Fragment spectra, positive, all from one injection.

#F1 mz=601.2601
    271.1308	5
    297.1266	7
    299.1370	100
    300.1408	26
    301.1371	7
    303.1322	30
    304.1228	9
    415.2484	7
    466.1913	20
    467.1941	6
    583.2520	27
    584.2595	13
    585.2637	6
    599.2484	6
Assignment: Likely formula C33H36N4O7 ([M+H]+, ion C33H37N4O7+). Observed at 12.0 min.
Peak assignments: m/z 584.2595 C33H36N4O6+• | m/z 583.2520 C33H35N4O6+ | m/z 303.1322 C16H19N2O4+ | m/z 301.1371 C13H21N2O6+ | m/z 299.1370 C17H19N2O3+ | m/z 297.1266 C22H17O+ | m/z 271.1308 C17H19O3+

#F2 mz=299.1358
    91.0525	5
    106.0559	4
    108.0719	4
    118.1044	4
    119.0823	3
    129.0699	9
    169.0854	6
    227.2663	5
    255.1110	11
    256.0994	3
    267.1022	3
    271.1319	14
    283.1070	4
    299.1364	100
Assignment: By mass alone: 129.0699 C10H9+. Ranked ion formulas (unconfirmed): C17H19N2O3+ (48% of fragment height). Observed at 11.9 min.

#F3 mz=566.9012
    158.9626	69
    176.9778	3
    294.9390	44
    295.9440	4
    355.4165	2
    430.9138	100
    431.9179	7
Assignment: Reads as inorganic or metal-containing ion. Observed at 14.5 min.

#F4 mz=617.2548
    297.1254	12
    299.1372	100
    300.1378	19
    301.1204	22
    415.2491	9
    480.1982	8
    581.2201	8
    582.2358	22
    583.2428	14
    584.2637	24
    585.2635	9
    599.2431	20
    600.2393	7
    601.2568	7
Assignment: Tentative composition C33H37N4O8+. Observed at 12.0 min.
Peak assignments: m/z 599.2431 C33H35N4O7+ | m/z 480.1982 C27H30NO7+ | m/z 301.1204 C21H17O2+ | m/z 299.1372 C17H19N2O3+ | m/z 297.1254 C22H17O+

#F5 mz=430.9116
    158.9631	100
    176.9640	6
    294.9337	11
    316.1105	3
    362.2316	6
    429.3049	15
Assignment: Reads as inorganic or metal-containing ion. Observed at 14.1 min.

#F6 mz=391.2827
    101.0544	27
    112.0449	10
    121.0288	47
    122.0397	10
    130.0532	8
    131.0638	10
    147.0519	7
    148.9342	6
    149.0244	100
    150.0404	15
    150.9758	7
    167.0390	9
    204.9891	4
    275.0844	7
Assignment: Ion formula C24H39O4+; adduct and structure open. Observed at 12.4 min.

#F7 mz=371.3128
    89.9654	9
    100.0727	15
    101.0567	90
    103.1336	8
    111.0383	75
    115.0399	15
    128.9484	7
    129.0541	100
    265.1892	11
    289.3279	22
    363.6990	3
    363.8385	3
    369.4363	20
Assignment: Tentative composition C22H43O4+. This scan alone may not settle the call. Some main peaks are unassigned, so the spectrum may be mixed. Observed at 12.2 min.

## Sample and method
Sample origin: Homo sapiens
Acquired on: micrOTOF-Q II
Study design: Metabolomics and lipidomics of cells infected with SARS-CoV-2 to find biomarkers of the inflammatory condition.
This injection: method: HPLC-MS, micrOTOF-Q II
Dataset: Study on the metabolomics and lipidomics approach of cells infected by SARS-CoV-2 virus (Brazil)
